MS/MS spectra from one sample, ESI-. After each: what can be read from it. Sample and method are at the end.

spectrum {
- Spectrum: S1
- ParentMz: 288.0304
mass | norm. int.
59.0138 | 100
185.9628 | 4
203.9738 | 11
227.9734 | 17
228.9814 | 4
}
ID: Formula candidates: C11H12Cl2N3O2- 0.44. The spectrum may be mixed. Retention time: 844 s. Collision energy 30.

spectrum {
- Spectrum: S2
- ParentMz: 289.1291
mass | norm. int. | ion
50.9561 | 6 | 
57.0347 | 10 | C3H5O-
59.0138 | 100 | C2H3O2-
60.0172 | 10 | 
97.0654 | 12 | C6H9O-
127.0900 | 7 | 
204.9741 | 7 | 
228.9759 | 15 | 
289.1272 | 10 | C13H21O7- precursor
}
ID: The ion is C13H21O7-. This scan alone may not settle the call. (p = 0.91) The spectrum may be mixed. Retention time: 844 s. Collision energy 30.

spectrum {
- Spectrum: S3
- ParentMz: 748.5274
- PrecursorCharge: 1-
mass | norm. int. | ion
99.9784 | 4 | 
249.0280 | 4 | 
277.0926 | 4 | 
277.2172 | 8 | C18H29O2-
301.2184 | 13 | 
302.2219 | 11 | 
303.2270 | 5 | 
305.2483 | 100 | C20H33O2-
306.2533 | 6 | 
311.9471 | 4 | 
462.2963 | 10 | 
490.0314 | 5 | 
}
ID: Tentatively the lipid PE O-38:6 (C43H76NO7P, [M-H]-). (p = 0.51). Retention time: 844 s. Collision energy 30.

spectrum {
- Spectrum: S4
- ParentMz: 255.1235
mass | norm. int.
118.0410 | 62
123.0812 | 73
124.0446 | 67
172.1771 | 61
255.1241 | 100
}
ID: Best ion formula, uncertain: C13H19O5-. This scan alone may not settle the call. The spectrum may be mixed. Retention time: 844 s. Collision energy 30.

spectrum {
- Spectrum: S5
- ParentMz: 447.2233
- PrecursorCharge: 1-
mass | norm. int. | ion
59.0139 | 100 | C2H3O2-
87.0087 | 31 | C3H3O3-
95.0898 | 34 | 
97.0658 | 43 | C6H9O-
99.0459 | 39 | C5H7O2-
351.1482 | 31 | 
}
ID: Best ion formula, uncertain: C21H35O10-. (p = 0.58). Retention time: 844 s. Collision energy 30.

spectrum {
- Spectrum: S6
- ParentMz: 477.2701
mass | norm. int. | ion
57.0344 | 19 | C3H5O-
59.0138 | 100 | C2H3O2-
97.0659 | 28 | C6H9O-
201.7687 | 19 | 
}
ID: Best ion formula, uncertain: C23H41O10-. This ion alone may not settle the call. (p = 0.65) The spectrum may be mixed. Retention time: 844 s. Collision energy 30.

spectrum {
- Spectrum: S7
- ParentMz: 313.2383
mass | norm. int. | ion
58.0454 | 16 | 
59.0139 | 100 | C2H3O2-
87.0089 | 35 | C3H3O3-
91.0222 | 39 | 
255.1969 | 24 | C15H27O3-
313.2384 | 77 | C18H33O4- precursor
}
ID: Best ion formula, uncertain: C18H33O4-. (p = 0.87) The spectrum may be mixed. Retention time: 844 s. Collision energy 30.

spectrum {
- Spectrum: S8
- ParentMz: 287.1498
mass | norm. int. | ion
59.0138 | 100 | C2H3O2-
87.0089 | 5 | C3H3O3-
137.0583 | 3 | 
185.9633 | 6 | 
203.9740 | 9 | 
227.9724 | 19 | 
287.1516 | 4 | C14H23O6- precursor
}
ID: Best ion formula, uncertain: C14H23O6-. (p = 0.57) The spectrum may be mixed. Retention time: 844 s. Collision energy 30.

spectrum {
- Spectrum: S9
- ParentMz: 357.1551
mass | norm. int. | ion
57.0346 | 25 | C3H5O-
59.0138 | 100 | C2H3O2-
87.0090 | 66 | C3H3O3-
143.0715 | 41 | C7H11O3-
308.1572 | 26 | 
}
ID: Best ion formula, uncertain: C17H25O8-. (p = 0.64) The spectrum may be mixed. Retention time: 844 s. Collision energy 30.

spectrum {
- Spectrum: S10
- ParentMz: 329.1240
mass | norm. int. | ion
54.0776 | 17 | 
59.0137 | 100 | C2H3O2-
76.9558 | 18 | 
87.0092 | 34 | C3H3O3-
143.0715 | 26 | C7H11O3-
255.3175 | 21 | 
311.2233 | 20 | 
}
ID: The ion is C15H21O8-. This scan alone may not settle the call. (p = 0.91) The spectrum may be mixed. Retention time: 845 s. Collision energy 30.

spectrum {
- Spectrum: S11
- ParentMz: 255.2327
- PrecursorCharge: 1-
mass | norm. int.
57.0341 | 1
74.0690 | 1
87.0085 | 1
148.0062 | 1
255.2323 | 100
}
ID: Best ion formula, uncertain: C16H31O2-. May be an in-source fragment. Retention time: 845 s. Collision energy 30.

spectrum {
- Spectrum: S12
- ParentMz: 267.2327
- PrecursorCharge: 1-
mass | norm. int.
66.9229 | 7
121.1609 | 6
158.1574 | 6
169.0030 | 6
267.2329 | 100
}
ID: The ion is C17H31O2-. May be an in-source fragment. Retention time: 845 s. Collision energy 30.

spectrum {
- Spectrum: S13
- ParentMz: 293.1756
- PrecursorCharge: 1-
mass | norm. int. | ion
59.0140 | 24 | C2H3O2-
192.1181 | 31 | 
193.1605 | 100 | C13H21O-
236.1019 | 27 | 
249.1863 | 75 | C16H25O2-
293.1776 | 48 | C17H25O4- precursor
}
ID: Likely formula C17H26O4 ([M-H]-, ion C17H25O4-). (p = 0.82). Retention time: 846 s. Collision energy 30.

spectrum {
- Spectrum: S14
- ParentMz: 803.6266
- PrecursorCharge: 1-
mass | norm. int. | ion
139.9028 | 5 | 
168.0423 | 29 | C4H11NO4P-
235.8533 | 5 | 
267.2328 | 9 | C17H31O2-
268.2378 | 7 | 
555.2551 | 5 | 
702.0837 | 5 | 
729.5927 | 100 | C41H82N2O6P-
729.7540 | 6 | 
730.6016 | 14 | 
}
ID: Likely formula C42H85N2O6P ([M+CH3COO]-, ion C44H88N2O8P-). (p = 0.72). Retention time: 846 s. Collision energy 30.

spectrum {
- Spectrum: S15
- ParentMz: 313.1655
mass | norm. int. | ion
59.0137 | 100 | C2H3O2-
87.0089 | 40 | C3H3O3-
91.0222 | 21 | 
149.0704 | 18 | 
168.8723 | 22 | 
237.0429 | 18 | 
255.1964 | 20 | 
313.1658 | 48 | C16H25O6- precursor
}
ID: Best ion formula, uncertain: C16H25O6-. This scan alone may not settle the call. (p = 0.84) The spectrum may be mixed. Retention time: 846 s. Collision energy 30.

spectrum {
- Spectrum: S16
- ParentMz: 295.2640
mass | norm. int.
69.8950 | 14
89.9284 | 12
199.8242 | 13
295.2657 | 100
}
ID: The ion is C19H35O2-. May be an in-source fragment. Retention time: 846 s. Collision energy 30.

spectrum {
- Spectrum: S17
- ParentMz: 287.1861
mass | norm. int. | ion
59.0138 | 100 | C2H3O2-
185.9619 | 3 | 
203.9741 | 12 | 
227.9735 | 17 | 
}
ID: Best ion formula, uncertain: C15H27O5-. This ion alone may not settle the call. (p = 0.85) The spectrum may be mixed. Retention time: 846 s. Collision energy 30.

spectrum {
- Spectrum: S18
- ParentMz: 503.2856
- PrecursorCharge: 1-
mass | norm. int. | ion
59.0139 | 100 | C2H3O2-
87.0087 | 29 | C3H3O3-
113.0609 | 29 | C6H9O2-
133.0675 | 26 | 
384.8767 | 25 | 
}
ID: Best ion formula, uncertain: C25H43O10-. This ion alone may not settle the call. (p = 0.63) The spectrum may be mixed. Retention time: 846 s. Collision energy 30.

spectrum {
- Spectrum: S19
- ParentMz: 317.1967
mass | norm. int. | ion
59.0137 | 100 | C2H3O2-
76.9290 | 16 | 
87.0088 | 37 | C3H3O3-
88.9099 | 15 | 
99.0454 | 54 | C5H7O2-
106.1078 | 15 | 
158.8976 | 17 | 
290.8031 | 16 | 
299.1517 | 19 | 
317.1989 | 19 | C16H29O6- precursor
}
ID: The ion is C16H29O6-. This scan alone may not settle the call. (p = 0.96) The spectrum may be mixed. Retention time: 846 s. Collision energy 30.

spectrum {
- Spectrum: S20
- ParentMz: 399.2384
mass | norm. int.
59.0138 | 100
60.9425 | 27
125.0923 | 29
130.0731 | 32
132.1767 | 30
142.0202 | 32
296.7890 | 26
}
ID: The ion is C21H35O7-. This scan alone may not settle the call. Some main peaks are unassigned, so the spectrum may be mixed. The spectrum may be mixed. Retention time: 846 s. Collision energy 30.

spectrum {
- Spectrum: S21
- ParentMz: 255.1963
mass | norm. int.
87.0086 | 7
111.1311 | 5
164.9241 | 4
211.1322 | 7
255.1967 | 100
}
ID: Best ion formula, uncertain: C15H27O3-. The spectrum may be mixed. Retention time: 847 s. Collision energy 30.

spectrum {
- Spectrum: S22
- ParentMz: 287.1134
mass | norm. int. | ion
59.0138 | 100 | C2H3O2-
63.0445 | 5 | C2H7O2-
87.0087 | 6 | C3H3O3-
113.0610 | 5 | C6H9O2-
203.9743 | 14 | 
227.9743 | 17 | 
287.1143 | 18 | C13H19O7- precursor
}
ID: Best ion formula, uncertain: C13H19O7-. (p = 0.56) The spectrum may be mixed. Retention time: 847 s. Collision energy 30.

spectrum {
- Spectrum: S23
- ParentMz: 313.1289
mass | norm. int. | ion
57.0345 | 18 | C3H5O-
59.0136 | 100 | C2H3O2-
87.0086 | 18 | C3H3O3-
91.0222 | 28 | 
192.7740 | 15 | 
213.8690 | 18 | 
247.0956 | 19 | 
264.3238 | 19 | 
269.8988 | 18 | 
313.1249 | 20 | 
}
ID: Best ion formula, uncertain: C15H21O7-. This scan alone may not settle the call. (p = 0.83) The spectrum may be mixed. Retention time: 847 s. Collision energy 30.

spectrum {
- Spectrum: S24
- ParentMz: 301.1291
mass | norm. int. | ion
57.0344 | 11 | C3H5O-
59.0140 | 51 | C2H3O2-
87.0449 | 10 | C4H7O2-
99.0445 | 9 | C5H7O2-
188.9932 | 10 | 
205.8147 | 9 | 
217.0726 | 100 | C9H13O6-
285.1351 | 66 | 
}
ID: Best ion formula, uncertain: C14H21O7-. This scan alone may not settle the call. (p = 0.83) The spectrum may be mixed. Retention time: 847 s. Collision energy 30.

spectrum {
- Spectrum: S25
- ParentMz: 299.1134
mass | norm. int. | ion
59.0135 | 100 | C2H3O2-
87.0087 | 80 | C3H3O3-
299.1145 | 53 | C14H19O7- precursor
}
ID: The ion is C14H19O7-. This scan alone may not settle the call. (p = 0.91) The spectrum may be mixed. Retention time: 847 s. Collision energy 30.

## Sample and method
Organism or sample type: Caenorhabditis elegans
MS platform: Thermo Orbitrap ID-X Tribrid
Material: whole worms (day 1 adults)
Method: negative mode lipidomics, C18
Genotype: wild type
Time: day 1 adult
Medium: NGM plates with OP50, 51 mM NaCl
Sample metadata: sample source: C.Elegans tissue
Title: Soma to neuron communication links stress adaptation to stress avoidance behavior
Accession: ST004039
